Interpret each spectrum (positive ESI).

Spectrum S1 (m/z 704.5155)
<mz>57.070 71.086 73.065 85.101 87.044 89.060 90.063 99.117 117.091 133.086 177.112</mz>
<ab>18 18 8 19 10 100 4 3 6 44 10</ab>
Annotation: [M+NH4]+ of C34H70O13; a weak lead is CCCCCCCCCCOCCOCCOCCOCCOCCOCCOCCOCCOCCOCCOCCOCCO or something close to it. Confidence 0.58. RT 375 s.
Structure candidates for C34H70O13 [M+NH4]+, most likely first: CCCCCCCCCCOCCOCCOCCOCCOCCOCCOCCOCCOCCOCCOCCOCCO, p=0.58 | something else, p=0.42
Annotated peaks: 57.070: C4H9+ | 71.086: C5H11+ | 73.065: C4H9O+ | 85.101: C6H13+ | 87.044: C4H7O2+ | 89.060: C4H9O2+ | 117.091: C6H13O2+ | 133.086: C6H13O3+ | 177.112: C8H17O4+

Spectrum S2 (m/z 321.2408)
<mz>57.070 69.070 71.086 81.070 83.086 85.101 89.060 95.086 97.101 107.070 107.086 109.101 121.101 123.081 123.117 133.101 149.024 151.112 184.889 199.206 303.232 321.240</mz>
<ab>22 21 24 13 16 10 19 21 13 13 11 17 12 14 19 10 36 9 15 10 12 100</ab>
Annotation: Mass differences fit H2O to 303.232. Fragments with one fitting formula: 151.112 C10H15O+, 133.101 C10H13+, 123.117 C9H15+, 123.081 C8H11O+, 121.101 C9H13+, 109.101 C8H13+, 107.086 C8H11+, 107.070 C4H11O3+, 97.101 C7H13+, 95.086 C7H11+, 89.060 C4H9O2+, 85.101 C6H13+, 83.086 C6H11+, 81.070 C6H9+, 71.086 C5H11+, 69.070 C5H9+, 57.070 C4H9+. RT 379 s.

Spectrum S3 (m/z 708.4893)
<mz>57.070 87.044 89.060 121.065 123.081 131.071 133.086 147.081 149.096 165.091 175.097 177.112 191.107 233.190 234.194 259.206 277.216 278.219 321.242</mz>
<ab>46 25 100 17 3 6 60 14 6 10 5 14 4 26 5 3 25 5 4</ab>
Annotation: [M+NH4]+ of C36H66O12, probably Octoxynol-11, CC(C)(C)CC(C)(C)c1ccc(OCCOCCOCCOCCOCCOCCOCCOCCOCCOCCOCCO)cc1. Confidence 0.76. RT 384 s.
Structure candidates for C36H66O12 [M+NH4]+, most likely first: Octoxynol-11, CC(C)(C)CC(C)(C)c1ccc(OCCOCCOCCOCCOCCOCCOCCOCCOCCOCCOCCO)cc1, p=0.76 | CCCCCCCCc1ccc(OCCOCCOCCOCCOCCOCCOCCOCCOCCOCCOCCO)cc1, p=0.03 | something else, p=0.21
Annotated peaks: 57.070: C4H9+ from *C(C)(C)C | 87.044: C4H7O2+ | 89.060: C4H9O2+ from *CCOCCO | 121.065: C8H9O+ | 131.071: C6H11O3+ | 133.086: C6H13O3+ from *CCOCCOCCO | 147.081: C10H11O+ | 149.096: C10H13O+ | 165.091: C10H13O2+ | 175.097: C8H15O4+ | 177.112: C8H17O4+ from *CCOCCOCCOCCO | 233.190: C16H25O+ from *CCOc1ccc(C(C)(C)CC(C)(C)C)cc1 | 277.216: C18H29O2+ from *CCOCCOc1ccc(C(C)(C)CC(C)(C)C)cc1

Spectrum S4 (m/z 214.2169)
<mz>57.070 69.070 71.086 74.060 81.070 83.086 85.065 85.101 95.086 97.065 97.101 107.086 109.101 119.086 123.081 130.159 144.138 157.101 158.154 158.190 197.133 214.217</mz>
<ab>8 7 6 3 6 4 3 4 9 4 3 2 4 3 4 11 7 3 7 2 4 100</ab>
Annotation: Ion formula probably C13H28NO+. This spectrum alone may not be enough to confirm it. Confidence 0.77. RT 381 s.
Structure candidates for C13H27NO [M+H]+, most likely first: N,N-dimethylundecanamide, CCCCCCCCCCC(=O)N(C)C, p=0.06 | N-methyldodecanamide, CCCCCCCCCCCC(=O)NC, p=0.04 | Tridecanamide, CCCCCCCCCCCCC(N)=O, p=0.03 | something else, p=0.87
Annotated peaks: 57.070: C4H9+ | 69.070: C5H9+ | 71.086: C5H11+ | 74.060: C3H8NO+ | 81.070: C6H9+ | 83.086: C6H11+ | 85.065: C5H9O+ | 85.101: C6H13+ | 95.086: C7H11+ | 97.065: C6H9O+ | 97.101: C7H13+ | 107.086: C8H11+ | 109.101: C8H13+ | 130.159: C8H20N+ | 144.138: C8H18NO+ | 158.154: C9H20NO+ | 158.190: C10H24N+ | 214.217: C13H28NO+ precursor

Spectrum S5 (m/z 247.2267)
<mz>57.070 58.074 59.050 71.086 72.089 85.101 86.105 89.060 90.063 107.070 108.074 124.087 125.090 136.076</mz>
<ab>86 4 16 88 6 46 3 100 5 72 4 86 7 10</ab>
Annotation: [M+H]+ of C14H30O3; a weak lead is 2-(2-decoxyethoxy)ethanol, CCCCCCCCCCOCCOCCO or something close to it. Likely class: Organooxygen compounds. Confidence 0.54. RT 383 s.
Structure candidates for C14H30O3 [M+H]+, most likely first: 2-(2-decoxyethoxy)ethanol, CCCCCCCCCCOCCOCCO, p=0.54 | 2-[2-(8-methylnonoxy)ethoxy]ethanol, CC(C)CCCCCCCOCCOCCO, p=0.07 | 2-[2-(7-methylnonoxy)ethoxy]ethanol, CCC(C)CCCCCCOCCOCCO, p=0.06 | something else, p=0.33
Annotated peaks: 57.070: C4H9+ | 59.050: C3H7O+ | 71.086: C5H11+ | 85.101: C6H13+ | 107.070: C4H11O3+

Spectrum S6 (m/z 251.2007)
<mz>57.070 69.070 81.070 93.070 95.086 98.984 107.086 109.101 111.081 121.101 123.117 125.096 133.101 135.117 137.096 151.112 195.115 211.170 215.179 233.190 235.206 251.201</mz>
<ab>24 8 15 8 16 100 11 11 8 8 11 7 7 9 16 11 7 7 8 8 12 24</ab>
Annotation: Ion formula C16H27O2+; adduct and structure open. Confidence 1.00. RT 375 s.
Annotated peaks: 57.070: C4H9+ | 69.070: C5H9+ | 81.070: C6H9+ | 93.070: C7H9+ | 95.086: C7H11+ | 107.086: C8H11+ | 109.101: C8H13+ | 111.081: C7H11O+ | 121.101: C9H13+ | 123.117: C9H15+ | 125.096: C8H13O+ | 133.101: C10H13+ | 135.117: C10H15+ | 137.096: C9H13O+ | 151.112: C10H15O+ | 211.170: C13H23O2+ | 215.179: C16H23+ | 233.190: C16H25O+ | 251.201: C16H27O2+ precursor

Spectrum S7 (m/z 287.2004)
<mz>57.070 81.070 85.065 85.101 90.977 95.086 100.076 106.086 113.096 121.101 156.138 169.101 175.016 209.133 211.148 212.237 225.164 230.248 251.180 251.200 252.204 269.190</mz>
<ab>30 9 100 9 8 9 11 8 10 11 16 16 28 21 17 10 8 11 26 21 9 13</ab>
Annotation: Ion formula probably C19H27O2+. This spectrum alone may not be enough to confirm it. Confidence 0.65. RT 380 s.
Annotated peaks: 57.070: C4H9+ | 81.070: C6H9+ | 85.065: C5H9O+ | 85.101: C6H13+ | 95.086: C7H11+ | 113.096: C7H13O+ | 121.101: C9H13+ | 169.101: C13H13+ | 209.133: C16H17+ | 211.148: C16H19+ | 225.164: C17H21+ | 251.180: C19H23+ | 269.190: C19H25O+

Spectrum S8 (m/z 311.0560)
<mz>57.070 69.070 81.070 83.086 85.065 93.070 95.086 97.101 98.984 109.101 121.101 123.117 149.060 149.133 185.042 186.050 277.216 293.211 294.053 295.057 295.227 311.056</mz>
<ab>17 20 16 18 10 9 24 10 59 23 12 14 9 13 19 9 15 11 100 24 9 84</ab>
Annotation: Ion formula probably C12H16NaO6S+. Confidence 0.54. RT 375 s.
Structure candidates for C12H16O6S [M+Na]+, most likely first: OCC1OC(Sc2ccc(O)cc2)C(O)C(O)C1O, p=0.41 | something else, p=0.59
Annotated peaks: 57.070: C4H9+ | 69.070: C5H9+ | 81.070: C6H9+ | 83.086: C6H11+ | 85.065: C5H9O+ | 93.070: C7H9+ | 95.086: C7H11+ | 97.101: C7H13+ | 109.101: C8H13+ | 121.101: C9H13+ | 123.117: C9H15+ | 149.060: C9H9O2+ | 185.042: C6H10NaO5+ | 294.053: C12H15NaO5S+• | 311.056: C12H16NaO6S+ precursor

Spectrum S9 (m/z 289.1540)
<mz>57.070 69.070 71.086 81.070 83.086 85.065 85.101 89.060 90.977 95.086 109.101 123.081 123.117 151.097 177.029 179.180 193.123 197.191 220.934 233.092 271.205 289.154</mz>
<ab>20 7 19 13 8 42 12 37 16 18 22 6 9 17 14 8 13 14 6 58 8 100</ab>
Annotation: Formula candidates: C12H27NaO4P+ (80% of fragment height). Mass differences fit C4H8 to 233.092. Fragments with one fitting formula: 151.097 C6H15O4+, 123.117 C9H15+, 123.081 C8H11O+, 109.101 C8H13+, 95.086 C7H11+, 89.060 C4H9O2+, 85.101 C6H13+, 85.065 C5H9O+, 83.086 C6H11+, 81.070 C6H9+, 71.086 C5H11+, 69.070 C5H9+, 57.070 C4H9+. RT 377 s.

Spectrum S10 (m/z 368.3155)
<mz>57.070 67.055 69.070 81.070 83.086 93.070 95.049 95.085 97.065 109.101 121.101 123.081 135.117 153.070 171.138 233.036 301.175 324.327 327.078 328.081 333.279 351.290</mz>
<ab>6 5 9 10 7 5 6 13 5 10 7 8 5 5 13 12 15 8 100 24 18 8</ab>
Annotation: Ion formula probably C22H42NO3+. Some main peaks are unassigned, so the spectrum may be mixed. RT 382 s.

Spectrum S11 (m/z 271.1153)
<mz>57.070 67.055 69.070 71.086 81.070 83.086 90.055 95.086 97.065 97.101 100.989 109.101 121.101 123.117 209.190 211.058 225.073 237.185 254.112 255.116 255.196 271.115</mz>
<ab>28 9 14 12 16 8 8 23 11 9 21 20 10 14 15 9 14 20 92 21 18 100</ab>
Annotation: Formula candidates: C17H19OS+ (70% of fragment height). Mass differences fit C2H6O to 225.073. Fragments with one fitting formula: 121.101 C9H13+, 109.101 C8H13+, 97.101 C7H13+, 97.065 C6H9O+, 95.086 C7H11+, 90.055 C3H8NO2+, 83.086 C6H11+, 81.070 C6H9+, 71.086 C5H11+, 69.070 C5H9+, 67.055 C5H7+, 57.070 C4H9+. RT 377 s.

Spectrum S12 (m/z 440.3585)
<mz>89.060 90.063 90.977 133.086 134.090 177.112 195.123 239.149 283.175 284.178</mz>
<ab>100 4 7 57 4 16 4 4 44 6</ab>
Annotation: [M+NH4]+ of C22H46O7; a weak lead is CCCCCCCCCCOCCOCCOCCOCCOCCOCCO or something close to it. Confidence 0.60. RT 375 s.
Structure candidates for C22H46O7 [M+NH4]+, most likely first: CCCCCCCCCCOCCOCCOCCOCCOCCOCCO, p=0.60 | CC(C)CCCCCCCOCCOCCOCCOCCOCCOCCO, p=0.06 | something else, p=0.34
Annotated peaks: 89.060: C4H9O2+ | 133.086: C6H13O3+ | 177.112: C8H17O4+ | 283.175: C12H27O7+

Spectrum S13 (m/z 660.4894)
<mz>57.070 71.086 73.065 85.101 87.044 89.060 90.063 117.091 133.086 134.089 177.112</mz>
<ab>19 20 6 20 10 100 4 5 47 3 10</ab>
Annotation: [M+NH4]+ of C32H66O12; a weak lead is CCCCCCCCCCOCCOCCOCCOCCOCCOCCOCCOCCOCCOCCOCCO or something close to it. Confidence 0.61. RT 375 s.
Structure candidates for C32H66O12 [M+NH4]+, most likely first: CCCCCCCCCCOCCOCCOCCOCCOCCOCCOCCOCCOCCOCCOCCO, p=0.61 | something else, p=0.39
Annotated peaks: 57.070: C4H9+ | 71.086: C5H11+ | 73.065: C4H9O+ | 85.101: C6H13+ | 87.044: C4H7O2+ | 89.060: C4H9O2+ | 117.091: C6H13O2+ | 133.086: C6H13O3+ | 177.112: C8H17O4+

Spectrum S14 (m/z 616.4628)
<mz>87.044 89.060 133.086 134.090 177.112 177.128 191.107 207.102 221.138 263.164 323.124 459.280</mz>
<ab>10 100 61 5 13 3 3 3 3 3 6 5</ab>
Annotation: [M+NH4]+ of C30H62O11; a weak lead is CCCCCCCCCCOCCOCCOCCOCCOCCOCCOCCOCCOCCOCCO or something close to it. Confidence 0.52. RT 373 s.
Structure candidates for C30H62O11 [M+NH4]+, most likely first: CCCCCCCCCCOCCOCCOCCOCCOCCOCCOCCOCCOCCOCCO, p=0.35 | something else, p=0.65
Annotated peaks: 87.044: C4H7O2+ | 89.060: C4H9O2+ | 133.086: C6H13O3+ | 177.112: C8H17O4+ | 459.280: C20H43O11+

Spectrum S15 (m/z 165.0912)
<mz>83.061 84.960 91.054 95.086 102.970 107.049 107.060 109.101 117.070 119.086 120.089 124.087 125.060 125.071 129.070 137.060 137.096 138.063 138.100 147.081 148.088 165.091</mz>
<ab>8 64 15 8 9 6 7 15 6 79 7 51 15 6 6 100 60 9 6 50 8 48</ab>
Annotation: Ion C10H13O2+, likely [M+H]+ of C10H12O2; structure open. Confidence 0.74. RT 379 s.
Structure candidates for C10H12O2 [M+H]+, most likely first: Thymoquinone, CC1=CC(=O)C(C(C)C)=CC1=O, p=0.12 | 3-methyl-6-propan-2-ylcyclohexa-3,5-diene-1,2-dione, CC1=CC=C(C(C)C)C(=O)C1=O, p=0.09 | 2-methyl-6-propan-2-ylcyclohexa-2,5-diene-1,4-dione, CC1=CC(=O)C=C(C(C)C)C1=O, p=0.07 | 2-ethylidene-4-propan-2-ylcyclopent-4-ene-1,3-dione, CC=C1C(=O)C=C(C(C)C)C1=O, p=0.05 | 2,6-dimethyl-2,3-dihydro-1-benzofuran-4-ol, Cc1cc(O)c2c(c1)OC(C)C2, p=0.04 | something else, p=0.63
Annotated peaks: 91.054: C7H7+ | 95.086: C7H11+ | 107.049: C7H7O+ | 109.101: C8H13+ | 117.070: C9H9+ | 119.086: C9H11+ | 125.060: C7H9O2+ | 129.070: C10H9+ | 137.060: C8H9O2+ | 137.096: C9H13O+ | 147.081: C10H11O+ | 165.091: C10H13O2+ precursor

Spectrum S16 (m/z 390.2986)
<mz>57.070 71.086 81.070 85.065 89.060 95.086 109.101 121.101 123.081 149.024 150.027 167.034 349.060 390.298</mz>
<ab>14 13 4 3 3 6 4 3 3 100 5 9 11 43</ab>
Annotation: Fragments with one fitting formula: 95.086 C7H11+, 71.086 C5H11+, 57.070 C4H9+. RT 381 s.

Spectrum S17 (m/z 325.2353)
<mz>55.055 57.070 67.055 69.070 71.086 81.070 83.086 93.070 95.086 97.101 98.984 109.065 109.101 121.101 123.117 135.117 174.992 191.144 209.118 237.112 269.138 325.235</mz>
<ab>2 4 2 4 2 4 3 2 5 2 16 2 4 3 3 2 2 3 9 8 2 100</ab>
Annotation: Fragments with one fitting formula: 123.117 C9H15+, 121.101 C9H13+, 109.101 C8H13+, 109.065 C7H9O+, 97.101 C7H13+, 95.086 C7H11+, 93.070 C7H9+, 83.086 C6H11+, 81.070 C6H9+, 71.086 C5H11+, 69.070 C5H9+, 67.055 C5H7+, 57.070 C4H9+, 55.055 C4H7+. RT 373 s.

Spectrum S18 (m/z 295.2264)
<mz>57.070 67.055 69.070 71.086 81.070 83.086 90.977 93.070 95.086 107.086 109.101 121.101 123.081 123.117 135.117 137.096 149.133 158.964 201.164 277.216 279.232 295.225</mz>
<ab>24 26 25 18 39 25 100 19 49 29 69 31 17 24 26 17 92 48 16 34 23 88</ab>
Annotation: Mass differences fit H2O to 277.216. Fragments with one fitting formula: 149.133 C11H17+, 137.096 C9H13O+, 135.117 C10H15+, 123.117 C9H15+, 123.081 C8H11O+, 121.101 C9H13+, 109.101 C8H13+, 107.086 C8H11+, 95.086 C7H11+, 93.070 C7H9+, 83.086 C6H11+, 81.070 C6H9+, 71.086 C5H11+, 69.070 C5H9+, 67.055 C5H7+, 57.070 C4H9+. RT 378 s.

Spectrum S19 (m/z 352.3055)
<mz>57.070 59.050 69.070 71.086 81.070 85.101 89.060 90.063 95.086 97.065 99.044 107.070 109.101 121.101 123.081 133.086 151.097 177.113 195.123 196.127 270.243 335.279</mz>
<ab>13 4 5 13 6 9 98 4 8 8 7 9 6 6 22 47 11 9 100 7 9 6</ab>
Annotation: Ion formula probably C18H42NO5+. Another ion of the same compound would help confirm this. Confidence 0.67. RT 378 s.
Annotated peaks: 57.070: C4H9+ | 59.050: C3H7O+ | 69.070: C5H9+ | 71.086: C5H11+ | 81.070: C6H9+ | 85.101: C6H13+ | 95.086: C7H11+ | 97.065: C6H9O+ | 99.044: C5H7O2+ | 107.070: C4H11O3+ | 109.101: C8H13+ | 121.101: C9H13+ | 123.081: C8H11O+ | 151.097: C6H15O4+ | 195.123: C8H19O5+ | 270.243: C16H32NO2+ | 335.279: C18H39O5+

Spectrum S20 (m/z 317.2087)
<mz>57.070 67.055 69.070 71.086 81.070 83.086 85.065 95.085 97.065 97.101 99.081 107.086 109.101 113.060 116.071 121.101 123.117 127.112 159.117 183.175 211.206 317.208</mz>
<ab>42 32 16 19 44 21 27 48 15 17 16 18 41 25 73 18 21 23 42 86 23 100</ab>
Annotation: Ion formula probably C18H30NaO3+. This spectrum alone may not be enough to confirm it. Confidence 0.67. RT 380 s.
Annotated peaks: 57.070: C4H9+ | 67.055: C5H7+ | 69.070: C5H9+ | 71.086: C5H11+ | 81.070: C6H9+ | 83.086: C6H11+ | 85.065: C5H9O+ | 95.085: C7H11+ | 97.065: C6H9O+ | 97.101: C7H13+ | 99.081: C6H11O+ | 107.086: C8H11+ | 109.101: C8H13+ | 113.060: C6H9O2+ | 121.101: C9H13+ | 123.117: C9H15+ | 127.112: C8H15O+ | 159.117: C12H15+ | 183.175: C12H23O+ | 211.206: C14H27O+ | 317.208: C18H30NaO3+ precursor

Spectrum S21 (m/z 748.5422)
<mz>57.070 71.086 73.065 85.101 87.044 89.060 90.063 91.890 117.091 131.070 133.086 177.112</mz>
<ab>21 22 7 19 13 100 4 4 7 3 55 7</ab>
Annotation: [M+NH4]+ of C36H74O14; a weak lead is CCCCCCCCCCOCCOCCOCCOCCOCCOCCOCCOCCOCCOCCOCCOCCOCCO or something close to it. Confidence 0.60. RT 374 s.
Structure candidates for C36H74O14 [M+NH4]+, most likely first: CCCCCCCCCCOCCOCCOCCOCCOCCOCCOCCOCCOCCOCCOCCOCCOCCO, p=0.60 | something else, p=0.40
Annotated peaks: 57.070: C4H9+ | 71.086: C5H11+ | 73.065: C4H9O+ | 85.101: C6H13+ | 87.044: C4H7O2+ | 89.060: C4H9O2+ | 117.091: C6H13O2+ | 133.086: C6H13O3+ | 177.112: C8H17O4+

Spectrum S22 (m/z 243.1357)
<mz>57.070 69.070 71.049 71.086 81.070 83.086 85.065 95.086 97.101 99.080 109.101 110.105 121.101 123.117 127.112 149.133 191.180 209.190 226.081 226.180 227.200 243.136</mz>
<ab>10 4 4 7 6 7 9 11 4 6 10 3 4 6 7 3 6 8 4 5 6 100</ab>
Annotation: [M+Na]+ of C14H20O2, probably 2,6-Di-tert-butyl-1,4-benzoquinone, CC(C)(C)C1=CC(=O)C=C(C(C)(C)C)C1=O. Likely class: Prenol lipids. Another ion of the same compound would help confirm this. Confidence 0.74. RT 380 s.
Annotated peaks: 57.070: C4H9+ from *C(C)(C)C | 69.070: C5H9+ | 71.049: C4H7O+ | 71.086: C5H11+ | 81.070: C6H9+ | 83.086: C6H11+ | 85.065: C5H9O+ | 95.086: C7H11+ | 97.101: C7H13+ | 99.080: C6H11O+ | 109.101: C8H13+ | 121.101: C9H13+ | 123.117: C9H15+ | 127.112: C8H15O+ | 149.133: C11H17+ | 243.136: C14H20NaO2+ precursor

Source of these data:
Mass spectrometer: Q Exactive
Study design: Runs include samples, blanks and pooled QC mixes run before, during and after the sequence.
Run type: blank
Study: Laboratory UC Berkeley Metabolomics
Tags: metabolomics, LC/MS
